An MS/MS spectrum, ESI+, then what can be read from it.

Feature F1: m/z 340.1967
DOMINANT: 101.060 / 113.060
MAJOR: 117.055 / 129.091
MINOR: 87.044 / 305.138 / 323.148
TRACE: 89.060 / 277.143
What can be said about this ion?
Likely formula C14H26O8 ([M+NH4]+, ion C14H30NO8+). A better scan would help confirm this. RT = 5.5 min.
Fragment ions: 87.044 C4H7O2+; 89.060 C4H9O2+; 101.060 C5H9O2+; 113.060 C6H9O2+; 117.055 C5H9O3+; 129.091 C7H13O2+

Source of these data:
Source given for the study: Ocean Environmental Samples
Instrument: Q Exactive
Method: Q Exactive
Title: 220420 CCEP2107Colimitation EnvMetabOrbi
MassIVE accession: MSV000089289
